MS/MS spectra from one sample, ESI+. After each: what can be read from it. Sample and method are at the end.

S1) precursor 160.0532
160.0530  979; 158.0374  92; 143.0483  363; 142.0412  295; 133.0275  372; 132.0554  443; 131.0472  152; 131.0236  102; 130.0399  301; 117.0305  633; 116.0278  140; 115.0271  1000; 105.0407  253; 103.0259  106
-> Losses from the precursor: H2O to 142.0412. RT = 19 s

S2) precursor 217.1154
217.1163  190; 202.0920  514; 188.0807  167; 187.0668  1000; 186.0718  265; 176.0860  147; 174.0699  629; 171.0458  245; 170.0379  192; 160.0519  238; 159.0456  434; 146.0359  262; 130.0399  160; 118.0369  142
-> Losses from the precursor: CH5N to 186.0718. RT = 63 s

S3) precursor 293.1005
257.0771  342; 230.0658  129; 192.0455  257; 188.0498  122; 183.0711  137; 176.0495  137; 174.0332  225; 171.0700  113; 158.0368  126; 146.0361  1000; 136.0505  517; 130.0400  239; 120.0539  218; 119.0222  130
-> Small ions: 130.0400 C7H4N3+. Formula candidates: C11H13N6O4+ (score 0.09, explains 52%). RT = 73 s

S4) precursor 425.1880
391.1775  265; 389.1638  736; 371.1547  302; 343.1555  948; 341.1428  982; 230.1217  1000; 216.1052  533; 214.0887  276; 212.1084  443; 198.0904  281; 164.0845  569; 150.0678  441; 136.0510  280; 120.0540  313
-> Losses from the precursor: 3 H2O to 371.1547. RT = 82 s

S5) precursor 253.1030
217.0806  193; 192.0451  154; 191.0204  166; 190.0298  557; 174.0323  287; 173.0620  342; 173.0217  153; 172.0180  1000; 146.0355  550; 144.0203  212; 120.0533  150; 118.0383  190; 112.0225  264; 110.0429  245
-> Losses from the precursor: 2 H2O to 217.0806. RT = 87 s

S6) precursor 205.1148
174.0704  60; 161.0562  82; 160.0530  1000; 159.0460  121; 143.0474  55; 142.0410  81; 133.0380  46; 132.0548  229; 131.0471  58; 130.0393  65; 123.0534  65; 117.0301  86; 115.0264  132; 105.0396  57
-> Not annotated. RT = 96 s

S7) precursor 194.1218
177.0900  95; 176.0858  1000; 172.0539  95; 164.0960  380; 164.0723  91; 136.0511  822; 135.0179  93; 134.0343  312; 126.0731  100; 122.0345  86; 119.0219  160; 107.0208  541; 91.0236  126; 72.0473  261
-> Unknown. RT = 119 s

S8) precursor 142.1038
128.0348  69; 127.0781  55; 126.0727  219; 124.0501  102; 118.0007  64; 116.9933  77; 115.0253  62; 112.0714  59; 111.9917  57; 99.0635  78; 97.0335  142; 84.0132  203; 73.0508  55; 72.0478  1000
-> Unknown. RT = 131 s

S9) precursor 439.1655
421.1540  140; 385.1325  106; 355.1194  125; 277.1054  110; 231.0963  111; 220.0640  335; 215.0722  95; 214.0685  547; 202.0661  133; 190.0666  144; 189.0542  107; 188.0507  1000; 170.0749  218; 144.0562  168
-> Losses from the precursor: H2O to 421.1540, 3 H2O to 385.1325. Formula candidates: C19H27N4O6S+ (score 0.17, explains 90%). RT = 149 s

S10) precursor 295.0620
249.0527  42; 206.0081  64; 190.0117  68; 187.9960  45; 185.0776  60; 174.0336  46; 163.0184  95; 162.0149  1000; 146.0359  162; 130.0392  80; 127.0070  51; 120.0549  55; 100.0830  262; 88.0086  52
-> Small ions: 130.0392 C7H4N3+, 120.0549 C6H6N3+. RT = 163 s

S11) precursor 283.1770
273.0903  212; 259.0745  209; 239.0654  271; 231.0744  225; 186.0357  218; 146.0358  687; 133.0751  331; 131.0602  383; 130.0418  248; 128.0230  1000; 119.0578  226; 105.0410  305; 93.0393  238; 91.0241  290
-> Small ions: 131.0602 C8H7N2+. RT = 184 s

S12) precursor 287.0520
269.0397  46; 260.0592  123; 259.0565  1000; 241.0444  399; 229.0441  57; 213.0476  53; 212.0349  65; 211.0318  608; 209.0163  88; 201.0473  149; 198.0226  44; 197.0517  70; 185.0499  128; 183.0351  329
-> Losses from the precursor: CO to 259.0565. Formula candidates: C10H11N2O8+ (score 0.77, explains 62%). Top candidate: [M+H]+ of C10H10N2O8. If C10H11N2O8+: fragment formulas: 269.0397 C10H9N2O7+, 259.0565 C9H11N2O7+, 241.0444 C9H9N2O6+. RT = 189 s

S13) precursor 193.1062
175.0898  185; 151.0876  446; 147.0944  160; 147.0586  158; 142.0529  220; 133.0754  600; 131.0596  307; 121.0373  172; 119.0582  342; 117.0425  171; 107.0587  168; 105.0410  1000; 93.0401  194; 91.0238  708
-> Small ions: 133.0754 C8H9N2+, 131.0596 C8H7N2+. RT = 192 s

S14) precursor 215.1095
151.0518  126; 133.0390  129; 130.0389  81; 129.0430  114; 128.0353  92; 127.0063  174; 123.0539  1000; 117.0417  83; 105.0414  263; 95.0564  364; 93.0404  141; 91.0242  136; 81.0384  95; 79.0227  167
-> Unassigned. RT = 195 s

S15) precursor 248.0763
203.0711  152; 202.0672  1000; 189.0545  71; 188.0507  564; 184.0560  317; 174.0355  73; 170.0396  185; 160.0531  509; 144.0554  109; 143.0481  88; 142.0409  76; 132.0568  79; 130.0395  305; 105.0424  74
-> Small ions: 144.0554 C8H6N3+, 130.0395 C7H4N3+. RT = 196 s

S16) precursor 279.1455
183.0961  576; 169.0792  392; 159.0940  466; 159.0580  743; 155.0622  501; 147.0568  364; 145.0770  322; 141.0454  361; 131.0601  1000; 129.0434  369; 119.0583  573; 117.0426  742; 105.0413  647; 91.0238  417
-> Small ions: 131.0601 C8H7N2+. RT = 198 s

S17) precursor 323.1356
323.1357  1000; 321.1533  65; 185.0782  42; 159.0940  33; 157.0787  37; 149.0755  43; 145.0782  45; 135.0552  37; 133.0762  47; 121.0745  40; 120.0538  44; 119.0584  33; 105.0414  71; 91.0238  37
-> Small ions: 133.0762 C8H9N2+. RT = 204 s

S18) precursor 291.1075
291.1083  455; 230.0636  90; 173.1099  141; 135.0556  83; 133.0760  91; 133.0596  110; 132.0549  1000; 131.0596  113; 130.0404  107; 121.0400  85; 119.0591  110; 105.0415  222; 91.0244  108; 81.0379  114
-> Small ions: 133.0760 C8H9N2+, 132.0549 C7H6N3+, 131.0596 C8H7N2+. RT = 206 s

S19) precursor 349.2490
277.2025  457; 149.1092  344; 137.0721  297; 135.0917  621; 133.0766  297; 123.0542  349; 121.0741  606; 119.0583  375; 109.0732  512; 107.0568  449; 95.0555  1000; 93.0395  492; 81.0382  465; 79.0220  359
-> Small ions: 135.0917 C8H11N2+. RT = 207 s

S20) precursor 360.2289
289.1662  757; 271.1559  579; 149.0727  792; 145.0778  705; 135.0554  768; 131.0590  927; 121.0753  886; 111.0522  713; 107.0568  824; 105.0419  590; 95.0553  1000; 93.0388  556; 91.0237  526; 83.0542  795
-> Small ions: 121.0753 C7H9N2+. RT = 218 s

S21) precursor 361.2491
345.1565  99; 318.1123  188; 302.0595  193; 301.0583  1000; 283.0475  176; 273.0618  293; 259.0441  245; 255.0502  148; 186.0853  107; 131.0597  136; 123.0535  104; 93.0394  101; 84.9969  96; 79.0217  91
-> Small ions: 131.0597 C8H7N2+. RT = 226 s

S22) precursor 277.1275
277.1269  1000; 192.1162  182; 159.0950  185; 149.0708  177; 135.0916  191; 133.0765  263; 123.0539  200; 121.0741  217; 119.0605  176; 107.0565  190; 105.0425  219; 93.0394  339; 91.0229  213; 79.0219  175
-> Small ions: 135.0916 C8H11N2+, 133.0765 C8H9N2+, 119.0605 C7H7N2+. RT = 235 s

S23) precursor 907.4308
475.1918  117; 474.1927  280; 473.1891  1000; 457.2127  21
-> Tentative composition C44H68NaO18+. RT = 269 s

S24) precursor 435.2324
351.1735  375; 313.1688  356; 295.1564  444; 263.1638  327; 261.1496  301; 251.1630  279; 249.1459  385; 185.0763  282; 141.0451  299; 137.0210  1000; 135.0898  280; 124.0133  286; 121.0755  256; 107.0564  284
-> Small ions: 141.0451 C9H5N2+, 121.0755 C7H9N2+. RT = 270 s

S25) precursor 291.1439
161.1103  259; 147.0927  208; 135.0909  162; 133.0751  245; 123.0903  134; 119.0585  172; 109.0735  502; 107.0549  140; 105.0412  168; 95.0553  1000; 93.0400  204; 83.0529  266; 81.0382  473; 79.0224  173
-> Small ions: 135.0909 C8H11N2+. RT = 272 s

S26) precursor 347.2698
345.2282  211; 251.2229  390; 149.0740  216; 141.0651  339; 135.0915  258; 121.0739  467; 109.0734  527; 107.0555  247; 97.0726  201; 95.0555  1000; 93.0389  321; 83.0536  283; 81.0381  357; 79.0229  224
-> Small ions: 141.0651 C6H9N2O2+, 135.0915 C8H11N2+. RT = 297 s

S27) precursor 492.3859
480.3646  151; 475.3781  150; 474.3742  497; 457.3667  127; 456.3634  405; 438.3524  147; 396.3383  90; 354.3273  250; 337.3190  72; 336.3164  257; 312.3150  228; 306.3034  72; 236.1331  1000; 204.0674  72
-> Losses from the precursor: H2O to 474.3742, 2 H2O to 456.3634, 3 H2O to 438.3524. RT = 305 s

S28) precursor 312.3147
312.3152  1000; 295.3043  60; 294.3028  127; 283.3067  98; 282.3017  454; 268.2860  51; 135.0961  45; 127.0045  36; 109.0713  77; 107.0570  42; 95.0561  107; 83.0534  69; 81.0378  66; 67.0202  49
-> Losses from the precursor: H2O to 294.3028. RT = 320 s

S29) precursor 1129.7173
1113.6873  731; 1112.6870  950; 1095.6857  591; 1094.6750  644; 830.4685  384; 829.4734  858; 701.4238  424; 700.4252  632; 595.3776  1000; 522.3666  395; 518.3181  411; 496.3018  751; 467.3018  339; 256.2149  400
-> Losses from the precursor: NH3 to 1112.6870, H2O + NH3 to 1094.6750. RT = 331 s

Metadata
Sample origin: Amanita porphyria
MS platform: impact HD
Study design: Wild mushroom fruiting bodies collected at a regional mushroom festival were profiled by untargeted LC-MS/MS to catalogue their metabolites. Samples are many different species with no treatment groups; blanks and QC runs are included.
This injection: material: mushroom fruiting body tissue; extract: methanol; setting: wild collected, mushroom festival, rural
Study: Mount Pisgah Mushrooms 2019 Samples
Tags: Mushrooms, Mount Pisgah
